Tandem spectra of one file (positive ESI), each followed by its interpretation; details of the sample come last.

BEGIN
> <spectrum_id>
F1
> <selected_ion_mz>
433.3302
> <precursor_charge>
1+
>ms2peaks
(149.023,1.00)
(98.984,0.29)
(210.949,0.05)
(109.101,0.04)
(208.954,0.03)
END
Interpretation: Ion formula probably C27H45O4+. Confidence 0.58. Retention time: 840 s.
Structure candidates for C27H44O4 [M+H]+, most likely first: 2-O-decyl 1-O-nonyl benzene-1,2-dicarboxylate, CCCCCCCCCCOC(=O)c1ccccc1C(=O)OCCCCCCCCC: 16% | something else: 84%
Assigned peaks: 149.023 C8H5O3+

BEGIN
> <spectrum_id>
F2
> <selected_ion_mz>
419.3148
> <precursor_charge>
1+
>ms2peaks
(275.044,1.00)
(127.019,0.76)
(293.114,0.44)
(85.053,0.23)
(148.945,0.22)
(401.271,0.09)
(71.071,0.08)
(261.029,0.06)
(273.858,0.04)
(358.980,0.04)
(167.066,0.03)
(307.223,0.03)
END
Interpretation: Ion formula C26H43O4+; adduct and structure open. This scan alone may not settle the call. Some main peaks are unassigned, so the spectrum may be mixed. Retention time: 814 s.

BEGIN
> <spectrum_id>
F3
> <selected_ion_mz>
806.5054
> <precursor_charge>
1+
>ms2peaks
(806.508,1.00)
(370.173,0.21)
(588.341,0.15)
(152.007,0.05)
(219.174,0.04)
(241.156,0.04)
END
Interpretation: Tentatively CC(C)Cc1cc(Cn2c(=O)n(Cc3cc(CC(C)C)c(O)c(C(C)(C)C)c3)c(=O)n(Cc3cc(CC(C)C)c(O)c(C(C)(C)C)c3)c2=O)cc(C(C)(C)C)c1O or a related isomer (C48H69N3O6, [M+Na]+). Likely class: Benzene and substituted derivatives. Confidence 0.51. Retention time: 844 s.
Structure candidates for C48H69N3O6 [M+Na]+, most likely first: Irganox 3114, CC(C)(C)c1cc(Cn2c(=O)n(Cc3cc(C(C)(C)C)c(O)c(C(C)(C)C)c3)c(=O)n(Cc3cc(C(C)(C)C)c(O)c(C(C)(C)C)c3)c2=O)cc(C(C)(C)C)c1O: 30% | CC(C)Cc1cc(Cn2c(=O)n(Cc3cc(CC(C)C)c(O)c(C(C)(C)C)c3)c(=O)n(Cc3cc(CC(C)C)c(O)c(C(C)(C)C)c3)c2=O)cc(C(C)(C)C)c1O: 3% | something else: 67%
Assigned peaks: 806.508 C48H69N3NaO6+ (precursor) | 370.173 C18H25N3NaO4+ | 241.156 C15H22NaO+ | 219.174 C15H23O+ | 152.007 C3H3N3NaO3+

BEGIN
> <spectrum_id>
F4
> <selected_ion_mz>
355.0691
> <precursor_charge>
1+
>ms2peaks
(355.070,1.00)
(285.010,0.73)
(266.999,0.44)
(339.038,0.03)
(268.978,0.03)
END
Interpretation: Reads as siloxane background ion. Confidence 0.95. Retention time: 816 s.

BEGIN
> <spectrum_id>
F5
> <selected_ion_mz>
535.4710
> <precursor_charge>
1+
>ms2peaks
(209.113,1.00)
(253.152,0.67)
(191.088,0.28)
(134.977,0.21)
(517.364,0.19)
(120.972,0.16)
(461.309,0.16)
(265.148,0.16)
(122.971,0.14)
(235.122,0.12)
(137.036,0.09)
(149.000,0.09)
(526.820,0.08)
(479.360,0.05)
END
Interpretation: Ion formula C34H63O4+; adduct and structure open. This scan alone may not settle the call. Some main peaks are unassigned, so the spectrum may be mixed. Retention time: 818 s.

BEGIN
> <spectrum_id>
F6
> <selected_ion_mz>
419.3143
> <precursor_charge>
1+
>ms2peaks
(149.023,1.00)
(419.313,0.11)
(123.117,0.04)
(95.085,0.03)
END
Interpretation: Tentatively Diisononyl phthalate, CC(C)CCCCCCOC(=O)c1ccccc1C(=O)OCCCCCCC(C)C or a related isomer (C26H42O4, [M+H]+). Confidence 0.50. Retention time: 832 s.
Structure candidates for C26H42O4 [M+H]+, most likely first: Diisononyl phthalate, CC(C)CCCCCCOC(=O)c1ccccc1C(=O)OCCCCCCC(C)C: 50% | 2-(16-methylheptadecoxycarbonyl)benzoic acid, CC(C)CCCCCCCCCCCCCCCOC(=O)c1ccccc1C(=O)O: 5% | Octyl decyl phthalate, CCCCCCCCCCOC(=O)c1ccccc1C(=O)OCCCCCCCC: 3% | something else: 42%
Assigned peaks: 419.313 C26H43O4+ (precursor) | 149.023 C8H5O3+

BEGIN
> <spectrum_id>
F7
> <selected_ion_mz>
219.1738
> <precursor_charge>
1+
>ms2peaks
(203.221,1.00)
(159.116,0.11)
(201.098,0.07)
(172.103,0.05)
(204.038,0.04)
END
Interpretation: Ion formula probably C15H23O+. This scan alone may not settle the call. Some main peaks are unassigned, so the spectrum may be mixed. Retention time: 844 s.

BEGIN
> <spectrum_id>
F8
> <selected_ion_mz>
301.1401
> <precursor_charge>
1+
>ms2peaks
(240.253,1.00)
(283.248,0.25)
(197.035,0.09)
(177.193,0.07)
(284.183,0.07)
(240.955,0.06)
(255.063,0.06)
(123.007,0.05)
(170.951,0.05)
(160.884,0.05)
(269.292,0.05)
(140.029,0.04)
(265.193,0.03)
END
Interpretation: Ion formula C16H22NaO4+; adduct and structure open. This ion alone may not settle the call. Retention time: 816 s.

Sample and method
Organism or sample type: Homo sapiens
Acquired on: LTQ Velos ETD
Preparation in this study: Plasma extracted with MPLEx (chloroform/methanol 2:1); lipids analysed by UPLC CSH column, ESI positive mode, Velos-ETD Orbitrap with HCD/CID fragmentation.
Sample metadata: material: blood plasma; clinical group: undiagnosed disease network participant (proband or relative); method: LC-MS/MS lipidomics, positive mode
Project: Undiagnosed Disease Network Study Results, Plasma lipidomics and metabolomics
